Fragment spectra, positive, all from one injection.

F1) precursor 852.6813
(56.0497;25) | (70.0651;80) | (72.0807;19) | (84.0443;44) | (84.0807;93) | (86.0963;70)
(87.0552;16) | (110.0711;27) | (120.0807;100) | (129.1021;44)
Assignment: By mass alone: 110.0711 C5H8N3+, 87.0552 C3H7N2O+, 86.0963 C5H12N+, 84.0807 C5H10N+, 84.0443 C4H6NO+, 72.0807 C4H10N+, 70.0651 C4H8N+, 56.0497 C3H6N+. Retention 4.6 min.

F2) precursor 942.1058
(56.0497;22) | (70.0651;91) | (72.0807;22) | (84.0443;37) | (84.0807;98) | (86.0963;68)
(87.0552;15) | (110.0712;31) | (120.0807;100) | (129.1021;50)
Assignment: By mass alone: 110.0712 C5H8N3+, 87.0552 C3H7N2O+, 86.0963 C5H12N+, 84.0807 C5H10N+, 84.0443 C4H6NO+, 72.0807 C4H10N+, 70.0651 C4H8N+, 56.0497 C3H6N+. Retention 4.6 min.

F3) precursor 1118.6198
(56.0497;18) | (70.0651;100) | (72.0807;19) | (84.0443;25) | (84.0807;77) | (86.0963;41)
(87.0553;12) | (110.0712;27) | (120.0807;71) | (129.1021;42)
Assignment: Tentative composition C56H84N11O13+. This scan alone may not settle the call. Estimated probability 0.76. Retention 4.6 min.
Candidates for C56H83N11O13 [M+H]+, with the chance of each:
- CC(C)CC(N)C(=O)NC(CC(C)C)C(=O)NC(C(=O)NC(C(=O)NC(Cc1ccc(O)cc1)C(=O)N1CCCC1C(=O)NC(Cc1c[nH]c2ccccc12)C(=O)NC(C(=O)NC(CCC(N)=O)C(=O)O)C(C)O)C(C)C)C(C)C (in silico) 0.12
- not listed 0.88
Peak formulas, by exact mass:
- 110.0712 C5H8N3+
- 87.0553 C3H7N2O+
- 86.0963 C5H12N+
- 84.0807 C5H10N+
- 84.0443 C4H6NO+
- 72.0807 C4H10N+
- 70.0651 C4H8N+
- 56.0497 C3H6N+

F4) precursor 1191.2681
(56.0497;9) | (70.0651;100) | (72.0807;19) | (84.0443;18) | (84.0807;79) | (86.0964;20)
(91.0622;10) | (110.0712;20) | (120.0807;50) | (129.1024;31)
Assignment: By mass alone: 110.0712 C5H8N3+, 86.0964 C5H12N+, 84.0807 C5H10N+, 84.0443 C4H6NO+, 72.0807 C4H10N+, 70.0651 C4H8N+, 56.0497 C3H6N+. Retention 4.6 min.

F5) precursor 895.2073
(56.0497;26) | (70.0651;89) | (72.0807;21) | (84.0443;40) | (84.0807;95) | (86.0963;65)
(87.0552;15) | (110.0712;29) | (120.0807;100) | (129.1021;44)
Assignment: By mass alone: 110.0712 C5H8N3+, 87.0552 C3H7N2O+, 86.0963 C5H12N+, 84.0807 C5H10N+, 84.0443 C4H6NO+, 72.0807 C4H10N+, 70.0651 C4H8N+, 56.0497 C3H6N+. Retention 4.6 min.

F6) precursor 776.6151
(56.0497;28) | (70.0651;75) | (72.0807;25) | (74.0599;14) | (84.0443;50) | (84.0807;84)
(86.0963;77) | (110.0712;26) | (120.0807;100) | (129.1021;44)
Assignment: By mass alone: 110.0712 C5H8N3+, 86.0963 C5H12N+, 84.0807 C5H10N+, 84.0443 C4H6NO+, 74.0599 C3H8NO+, 72.0807 C4H10N+, 70.0651 C4H8N+, 56.0497 C3H6N+. Retention 4.6 min.

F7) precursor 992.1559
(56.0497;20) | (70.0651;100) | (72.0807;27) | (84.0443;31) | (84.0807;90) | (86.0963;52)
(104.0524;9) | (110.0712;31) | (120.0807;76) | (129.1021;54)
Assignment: By mass alone: 110.0712 C5H8N3+, 86.0963 C5H12N+, 84.0807 C5H10N+, 84.0443 C4H6NO+, 72.0807 C4H10N+, 70.0651 C4H8N+, 56.0497 C3H6N+. Retention 4.6 min.

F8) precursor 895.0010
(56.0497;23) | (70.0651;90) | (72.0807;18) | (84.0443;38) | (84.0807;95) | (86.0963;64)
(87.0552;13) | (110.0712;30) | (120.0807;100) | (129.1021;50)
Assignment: By mass alone: 110.0712 C5H8N3+, 87.0552 C3H7N2O+, 86.0963 C5H12N+, 84.0807 C5H10N+, 84.0443 C4H6NO+, 72.0807 C4H10N+, 70.0651 C4H8N+, 56.0497 C3H6N+. Retention 4.7 min.

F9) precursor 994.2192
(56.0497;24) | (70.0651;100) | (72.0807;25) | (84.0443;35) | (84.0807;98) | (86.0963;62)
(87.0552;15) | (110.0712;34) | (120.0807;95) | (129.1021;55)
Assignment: By mass alone: 110.0712 C5H8N3+, 87.0552 C3H7N2O+, 86.0963 C5H12N+, 84.0807 C5H10N+, 84.0443 C4H6NO+, 72.0807 C4H10N+, 70.0651 C4H8N+, 56.0497 C3H6N+. Retention 4.6 min.

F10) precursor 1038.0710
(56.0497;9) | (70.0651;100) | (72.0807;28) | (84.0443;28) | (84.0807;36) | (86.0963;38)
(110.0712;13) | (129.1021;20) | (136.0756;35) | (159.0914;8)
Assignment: By mass alone: 159.0914 C10H11N2+, 110.0712 C5H8N3+, 86.0963 C5H12N+, 84.0807 C5H10N+, 84.0443 C4H6NO+, 72.0807 C4H10N+, 70.0651 C4H8N+, 56.0497 C3H6N+. Retention 4.6 min.

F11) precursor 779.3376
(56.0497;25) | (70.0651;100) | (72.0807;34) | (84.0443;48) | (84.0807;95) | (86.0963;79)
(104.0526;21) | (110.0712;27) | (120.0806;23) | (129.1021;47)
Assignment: By mass alone: 110.0712 C5H8N3+, 86.0963 C5H12N+, 84.0807 C5H10N+, 84.0443 C4H6NO+, 72.0807 C4H10N+, 70.0651 C4H8N+, 56.0497 C3H6N+. Retention 4.5 min.

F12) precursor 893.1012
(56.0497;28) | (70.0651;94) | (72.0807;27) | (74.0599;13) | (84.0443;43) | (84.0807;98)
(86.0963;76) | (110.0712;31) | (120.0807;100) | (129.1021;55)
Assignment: By mass alone: 110.0712 C5H8N3+, 86.0963 C5H12N+, 84.0807 C5H10N+, 84.0443 C4H6NO+, 74.0599 C3H8NO+, 72.0807 C4H10N+, 70.0651 C4H8N+, 56.0497 C3H6N+. Retention 4.6 min.

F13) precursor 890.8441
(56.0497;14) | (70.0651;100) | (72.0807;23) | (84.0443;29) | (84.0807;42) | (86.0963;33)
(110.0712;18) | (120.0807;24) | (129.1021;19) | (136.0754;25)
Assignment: By mass alone: 110.0712 C5H8N3+, 86.0963 C5H12N+, 84.0807 C5H10N+, 84.0443 C4H6NO+, 72.0807 C4H10N+, 70.0651 C4H8N+, 56.0497 C3H6N+. Retention 4.6 min.

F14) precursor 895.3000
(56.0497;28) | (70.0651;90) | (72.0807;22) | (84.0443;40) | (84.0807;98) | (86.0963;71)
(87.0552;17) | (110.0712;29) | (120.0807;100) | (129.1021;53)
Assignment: By mass alone: 110.0712 C5H8N3+, 87.0552 C3H7N2O+, 86.0963 C5H12N+, 84.0807 C5H10N+, 84.0443 C4H6NO+, 72.0807 C4H10N+, 70.0651 C4H8N+, 56.0497 C3H6N+. Retention 4.6 min.

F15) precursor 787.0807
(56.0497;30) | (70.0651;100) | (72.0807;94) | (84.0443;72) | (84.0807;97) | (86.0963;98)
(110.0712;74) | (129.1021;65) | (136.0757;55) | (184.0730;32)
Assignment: By mass alone: 110.0712 C5H8N3+, 86.0963 C5H12N+, 84.0807 C5H10N+, 84.0443 C4H6NO+, 72.0807 C4H10N+, 70.0651 C4H8N+, 56.0497 C3H6N+. Retention 4.5 min.

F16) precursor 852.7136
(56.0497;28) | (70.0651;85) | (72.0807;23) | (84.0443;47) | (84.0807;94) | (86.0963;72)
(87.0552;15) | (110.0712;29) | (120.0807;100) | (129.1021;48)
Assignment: By mass alone: 110.0712 C5H8N3+, 87.0552 C3H7N2O+, 86.0963 C5H12N+, 84.0807 C5H10N+, 84.0443 C4H6NO+, 72.0807 C4H10N+, 70.0651 C4H8N+, 56.0497 C3H6N+. Retention 4.6 min.

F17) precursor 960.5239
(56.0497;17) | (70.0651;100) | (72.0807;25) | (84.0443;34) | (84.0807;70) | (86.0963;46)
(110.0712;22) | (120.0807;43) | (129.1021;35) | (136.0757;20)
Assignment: By mass alone: 110.0712 C5H8N3+, 86.0963 C5H12N+, 84.0807 C5H10N+, 84.0443 C4H6NO+, 72.0807 C4H10N+, 70.0651 C4H8N+, 56.0497 C3H6N+. Retention 4.6 min.

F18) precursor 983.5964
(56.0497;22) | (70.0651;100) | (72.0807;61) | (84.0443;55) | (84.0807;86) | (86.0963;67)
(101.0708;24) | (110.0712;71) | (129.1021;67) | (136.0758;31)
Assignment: By mass alone: 110.0712 C5H8N3+, 101.0708 C4H9N2O+, 86.0963 C5H12N+, 84.0807 C5H10N+, 84.0443 C4H6NO+, 72.0807 C4H10N+, 70.0651 C4H8N+, 56.0497 C3H6N+. Retention 4.5 min.

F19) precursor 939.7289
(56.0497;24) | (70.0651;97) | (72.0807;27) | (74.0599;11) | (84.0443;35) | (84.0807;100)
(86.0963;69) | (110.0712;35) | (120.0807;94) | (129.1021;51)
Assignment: By mass alone: 110.0712 C5H8N3+, 86.0963 C5H12N+, 84.0807 C5H10N+, 84.0443 C4H6NO+, 74.0599 C3H8NO+, 72.0807 C4H10N+, 70.0651 C4H8N+, 56.0497 C3H6N+. Retention 4.5 min.

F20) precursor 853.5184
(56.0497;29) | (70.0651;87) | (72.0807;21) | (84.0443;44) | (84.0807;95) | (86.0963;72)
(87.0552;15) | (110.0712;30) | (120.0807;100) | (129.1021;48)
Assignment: By mass alone: 110.0712 C5H8N3+, 87.0552 C3H7N2O+, 86.0963 C5H12N+, 84.0807 C5H10N+, 84.0443 C4H6NO+, 72.0807 C4H10N+, 70.0651 C4H8N+, 56.0497 C3H6N+. Retention 4.6 min.

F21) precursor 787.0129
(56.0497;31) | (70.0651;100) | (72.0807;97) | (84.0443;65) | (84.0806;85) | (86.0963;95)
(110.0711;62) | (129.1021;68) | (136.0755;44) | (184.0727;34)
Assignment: By mass alone: 110.0711 C5H8N3+, 86.0963 C5H12N+, 84.0806 C5H10N+, 84.0443 C4H6NO+, 72.0807 C4H10N+, 70.0651 C4H8N+, 56.0497 C3H6N+. Retention 4.5 min.

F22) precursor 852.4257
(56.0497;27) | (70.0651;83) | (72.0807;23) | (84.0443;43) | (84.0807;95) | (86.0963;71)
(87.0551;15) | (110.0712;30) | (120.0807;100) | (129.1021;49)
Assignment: By mass alone: 110.0712 C5H8N3+, 87.0551 C3H7N2O+, 86.0963 C5H12N+, 84.0807 C5H10N+, 84.0443 C4H6NO+, 72.0807 C4H10N+, 70.0651 C4H8N+, 56.0497 C3H6N+. Retention 4.6 min.

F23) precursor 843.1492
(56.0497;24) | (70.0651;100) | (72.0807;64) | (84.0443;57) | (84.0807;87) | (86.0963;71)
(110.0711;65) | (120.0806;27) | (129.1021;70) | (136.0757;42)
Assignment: By mass alone: 110.0711 C5H8N3+, 86.0963 C5H12N+, 84.0807 C5H10N+, 84.0443 C4H6NO+, 72.0807 C4H10N+, 70.0651 C4H8N+, 56.0497 C3H6N+. Retention 4.6 min.

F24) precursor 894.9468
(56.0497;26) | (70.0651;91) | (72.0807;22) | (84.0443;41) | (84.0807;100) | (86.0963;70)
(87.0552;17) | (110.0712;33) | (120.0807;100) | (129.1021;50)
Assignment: By mass alone: 110.0712 C5H8N3+, 87.0552 C3H7N2O+, 86.0963 C5H12N+, 84.0807 C5H10N+, 84.0443 C4H6NO+, 72.0807 C4H10N+, 70.0651 C4H8N+, 56.0497 C3H6N+. Retention 4.6 min.

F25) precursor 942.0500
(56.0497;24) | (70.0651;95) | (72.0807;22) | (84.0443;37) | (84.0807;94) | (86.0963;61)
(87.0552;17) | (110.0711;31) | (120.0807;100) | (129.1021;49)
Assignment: By mass alone: 110.0711 C5H8N3+, 87.0552 C3H7N2O+, 86.0963 C5H12N+, 84.0807 C5H10N+, 84.0443 C4H6NO+, 72.0807 C4H10N+, 70.0651 C4H8N+, 56.0497 C3H6N+. Retention 4.6 min.

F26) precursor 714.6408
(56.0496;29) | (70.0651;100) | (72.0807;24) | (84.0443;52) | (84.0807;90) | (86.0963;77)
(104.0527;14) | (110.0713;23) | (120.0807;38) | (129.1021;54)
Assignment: By mass alone: 110.0713 C5H8N3+, 86.0963 C5H12N+, 84.0807 C5H10N+, 84.0443 C4H6NO+, 72.0807 C4H10N+, 70.0651 C4H8N+, 56.0496 C3H6N+. Retention 4.6 min.

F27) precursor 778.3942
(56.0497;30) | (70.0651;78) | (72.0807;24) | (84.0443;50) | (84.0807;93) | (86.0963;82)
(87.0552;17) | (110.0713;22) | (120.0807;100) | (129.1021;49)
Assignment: By mass alone: 110.0713 C5H8N3+, 87.0552 C3H7N2O+, 86.0963 C5H12N+, 84.0807 C5H10N+, 84.0443 C4H6NO+, 72.0807 C4H10N+, 70.0651 C4H8N+, 56.0497 C3H6N+. Retention 4.6 min.

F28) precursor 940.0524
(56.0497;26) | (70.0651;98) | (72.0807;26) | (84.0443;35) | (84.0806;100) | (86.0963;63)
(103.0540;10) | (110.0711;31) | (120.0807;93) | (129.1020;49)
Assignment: By mass alone: 110.0711 C5H8N3+, 103.0540 C8H7+, 86.0963 C5H12N+, 84.0806 C5H10N+, 84.0443 C4H6NO+, 72.0807 C4H10N+, 70.0651 C4H8N+, 56.0497 C3H6N+. Retention 4.6 min.

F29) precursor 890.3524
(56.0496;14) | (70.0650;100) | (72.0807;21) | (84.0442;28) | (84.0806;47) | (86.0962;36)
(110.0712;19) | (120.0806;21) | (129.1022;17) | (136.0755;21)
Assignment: By mass alone: 110.0712 C5H8N3+, 86.0962 C5H12N+, 84.0806 C5H10N+, 84.0442 C4H6NO+, 72.0807 C4H10N+, 70.0650 C4H8N+, 56.0496 C3H6N+. Retention 4.6 min.

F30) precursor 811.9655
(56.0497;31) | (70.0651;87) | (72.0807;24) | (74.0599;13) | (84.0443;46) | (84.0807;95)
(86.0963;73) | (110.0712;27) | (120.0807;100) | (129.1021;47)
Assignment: By mass alone: 110.0712 C5H8N3+, 86.0963 C5H12N+, 84.0807 C5H10N+, 84.0443 C4H6NO+, 74.0599 C3H8NO+, 72.0807 C4H10N+, 70.0651 C4H8N+, 56.0497 C3H6N+. Retention 4.5 min.

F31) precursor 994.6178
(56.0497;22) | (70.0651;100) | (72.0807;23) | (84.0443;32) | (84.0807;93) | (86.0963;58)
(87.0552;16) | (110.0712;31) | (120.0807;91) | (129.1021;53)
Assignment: By mass alone: 110.0712 C5H8N3+, 87.0552 C3H7N2O+, 86.0963 C5H12N+, 84.0807 C5H10N+, 84.0443 C4H6NO+, 72.0807 C4H10N+, 70.0651 C4H8N+, 56.0497 C3H6N+. Retention 4.6 min.

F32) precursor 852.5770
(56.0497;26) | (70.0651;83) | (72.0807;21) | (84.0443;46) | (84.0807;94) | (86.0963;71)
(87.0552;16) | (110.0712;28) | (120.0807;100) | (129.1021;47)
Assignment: Tentative composition C42H82N3O14+. This ion alone may not settle the call. Estimated probability 0.55. Retention 4.6 min.
Peak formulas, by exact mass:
- 110.0712 C5H8N3+
- 87.0552 C3H7N2O+
- 86.0963 C5H12N+
- 84.0807 C5H10N+
- 84.0443 C4H6NO+
- 72.0807 C4H10N+
- 70.0651 C4H8N+
- 56.0497 C3H6N+

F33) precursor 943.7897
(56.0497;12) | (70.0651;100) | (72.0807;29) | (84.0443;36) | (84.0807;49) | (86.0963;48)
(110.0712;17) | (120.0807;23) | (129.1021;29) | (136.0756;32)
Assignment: By mass alone: 110.0712 C5H8N3+, 86.0963 C5H12N+, 84.0807 C5H10N+, 84.0443 C4H6NO+, 72.0807 C4H10N+, 70.0651 C4H8N+, 56.0497 C3H6N+. Retention 4.6 min.

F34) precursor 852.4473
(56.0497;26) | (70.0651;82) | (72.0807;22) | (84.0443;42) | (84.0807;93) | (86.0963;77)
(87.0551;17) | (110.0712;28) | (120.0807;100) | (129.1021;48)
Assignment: By mass alone: 110.0712 C5H8N3+, 87.0551 C3H7N2O+, 86.0963 C5H12N+, 84.0807 C5H10N+, 84.0443 C4H6NO+, 72.0807 C4H10N+, 70.0651 C4H8N+, 56.0497 C3H6N+. Retention 4.6 min.

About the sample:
Sample origin: Mus musculus
Mass spectrometer: Q Exactive
Preparation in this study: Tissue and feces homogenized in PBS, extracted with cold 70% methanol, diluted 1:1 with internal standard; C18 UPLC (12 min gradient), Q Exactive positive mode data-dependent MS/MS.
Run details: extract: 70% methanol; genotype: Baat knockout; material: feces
Data set: BAAT knockout mouse metabolome
Accession: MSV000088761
